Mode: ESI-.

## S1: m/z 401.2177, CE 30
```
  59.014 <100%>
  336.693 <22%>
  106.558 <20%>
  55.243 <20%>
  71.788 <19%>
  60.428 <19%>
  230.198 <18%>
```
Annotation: Tentative composition C20H33O8-. Much of the strong signal is not assigned to this ion. The spectrum may be mixed. tR 27.2 min.

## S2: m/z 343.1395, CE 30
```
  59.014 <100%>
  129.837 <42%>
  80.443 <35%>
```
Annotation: Composition C16H23O8-; not identified further. A better scan would help confirm this. Confidence 0.96. The spectrum may be mixed. tR 27.2 min.
Annotated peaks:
- 59.014 C2H3O2-

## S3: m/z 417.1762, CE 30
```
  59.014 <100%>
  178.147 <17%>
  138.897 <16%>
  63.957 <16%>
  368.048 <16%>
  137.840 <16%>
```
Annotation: Tentative composition C19H29O10-. Confidence 0.59. The spectrum may be mixed. tR 27.2 min.
Annotated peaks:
- 59.014 C2H3O2-

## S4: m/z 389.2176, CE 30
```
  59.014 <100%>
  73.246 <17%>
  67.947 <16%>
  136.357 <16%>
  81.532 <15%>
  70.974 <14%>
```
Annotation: Tentative composition C19H33O8-. Confidence 0.87. The spectrum may be mixed. tR 27.2 min.
Annotated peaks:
- 59.014 C2H3O2-

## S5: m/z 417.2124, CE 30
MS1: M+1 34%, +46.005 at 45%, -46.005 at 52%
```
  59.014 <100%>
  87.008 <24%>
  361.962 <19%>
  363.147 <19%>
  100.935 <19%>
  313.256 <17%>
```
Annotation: Tentative composition C20H33O9-. Confidence 0.60. tR 27.2 min.
Annotated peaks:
- 59.014 C2H3O2-
- 87.008 C3H3O3-

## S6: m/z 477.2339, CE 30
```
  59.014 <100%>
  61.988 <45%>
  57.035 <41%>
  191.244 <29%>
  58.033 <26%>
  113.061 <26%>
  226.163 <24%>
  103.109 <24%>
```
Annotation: Tentative composition C22H37O11-. A better scan would help confirm this. Confidence 0.84. The spectrum may be mixed. tR 27.2 min.
Annotated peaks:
- 57.035 C3H5O-
- 59.014 C2H3O2-
- 113.061 C6H9O2-

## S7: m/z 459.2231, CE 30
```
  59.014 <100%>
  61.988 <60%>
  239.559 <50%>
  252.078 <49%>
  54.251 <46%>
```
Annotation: Tentative composition C22H35O10-. A better scan would help confirm this. Much of the strong signal is not assigned to this ion. The spectrum may be mixed. tR 27.2 min.

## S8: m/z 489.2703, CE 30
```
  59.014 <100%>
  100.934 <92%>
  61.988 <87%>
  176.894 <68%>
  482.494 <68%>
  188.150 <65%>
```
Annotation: Tentative composition C24H41O10-. A better scan would help confirm this. Much of the strong signal is not assigned to this ion. The spectrum may be mixed. tR 27.2 min.

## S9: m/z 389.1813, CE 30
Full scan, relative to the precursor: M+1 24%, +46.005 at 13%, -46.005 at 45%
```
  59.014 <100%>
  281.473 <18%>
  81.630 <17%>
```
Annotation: Composition C18H29O9-; not identified further. A better scan would help confirm this. Confidence 0.97. tR 27.2 min.
Annotated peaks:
- 59.014 C2H3O2-

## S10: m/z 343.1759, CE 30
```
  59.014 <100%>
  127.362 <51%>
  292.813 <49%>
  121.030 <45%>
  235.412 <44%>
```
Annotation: Tentative composition C17H27O7-. Confidence 0.90. The spectrum may be mixed. tR 27.2 min.
Annotated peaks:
- 59.014 C2H3O2-
- 121.030 C7H5O2-

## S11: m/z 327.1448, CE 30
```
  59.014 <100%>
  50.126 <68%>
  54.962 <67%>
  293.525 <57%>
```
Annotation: Tentative composition C16H23O7-. A better scan would help confirm this. Much of the strong signal is not assigned to this ion. The spectrum may be mixed. tR 27.2 min.

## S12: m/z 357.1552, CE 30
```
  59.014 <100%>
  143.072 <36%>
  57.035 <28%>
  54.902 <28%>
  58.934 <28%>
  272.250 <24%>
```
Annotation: Tentative composition C17H25O8-. A better scan would help confirm this. Confidence 0.85. The spectrum may be mixed. tR 27.2 min.
Annotated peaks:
- 57.035 C3H5O-
- 59.014 C2H3O2-
- 143.072 C7H11O3-

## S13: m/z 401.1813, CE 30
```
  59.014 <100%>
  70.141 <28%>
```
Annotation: Composition C19H29O9-; not identified further. A better scan would help confirm this. Confidence 0.94. The spectrum may be mixed. tR 27.2 min.
Annotated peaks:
- 59.014 C2H3O2-

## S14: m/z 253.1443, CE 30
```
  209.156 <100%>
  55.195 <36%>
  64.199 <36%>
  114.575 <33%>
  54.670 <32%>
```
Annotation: Composition C14H21O4-; not identified further. A better scan would help confirm this. The spectrum may be mixed. tR 27.2 min.

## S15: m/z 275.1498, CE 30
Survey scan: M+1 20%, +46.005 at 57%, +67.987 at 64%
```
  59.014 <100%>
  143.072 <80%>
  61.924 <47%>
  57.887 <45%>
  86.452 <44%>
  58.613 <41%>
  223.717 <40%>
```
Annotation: Composition C13H23O6-; not identified further. Much of the strong signal is not assigned to this ion. tR 27.2 min.

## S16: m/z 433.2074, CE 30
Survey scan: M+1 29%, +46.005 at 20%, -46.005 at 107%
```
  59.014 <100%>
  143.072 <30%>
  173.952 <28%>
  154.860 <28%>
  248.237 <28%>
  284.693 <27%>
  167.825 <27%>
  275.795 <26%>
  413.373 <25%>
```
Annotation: Tentative composition C20H33O10-. A better scan would help confirm this. Much of the strong signal is not assigned to this ion. tR 27.2 min.

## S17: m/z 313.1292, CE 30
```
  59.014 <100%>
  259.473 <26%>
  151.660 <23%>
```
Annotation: Tentative composition C15H21O7-. A better scan would help confirm this. Confidence 0.83. The spectrum may be mixed. tR 27.2 min.
Annotated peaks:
- 59.014 C2H3O2-

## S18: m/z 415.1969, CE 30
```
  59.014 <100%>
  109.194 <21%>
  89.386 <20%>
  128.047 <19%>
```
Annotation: Composition C20H31O9-; not identified further. A better scan would help confirm this. Confidence 0.96. The spectrum may be mixed. tR 27.2 min.
Annotated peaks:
- 59.014 C2H3O2-

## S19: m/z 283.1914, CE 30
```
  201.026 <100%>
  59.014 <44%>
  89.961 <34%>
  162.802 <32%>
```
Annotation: Tentative composition C16H27O4-. A better scan would help confirm this. The spectrum may be mixed. tR 27.2 min.

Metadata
Sample origin: Caenorhabditis elegans
Instrument: Thermo Orbitrap ID-X Tribrid
Preparation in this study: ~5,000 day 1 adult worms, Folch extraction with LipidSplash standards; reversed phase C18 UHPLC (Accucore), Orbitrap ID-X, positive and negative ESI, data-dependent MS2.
Sample: medium: NGM plates with OP50, 51 mM NaCl; material: whole worms (day 1 adults); genotype: wild type; time: day 1 adult; method: negative mode lipidomics, C18
Study: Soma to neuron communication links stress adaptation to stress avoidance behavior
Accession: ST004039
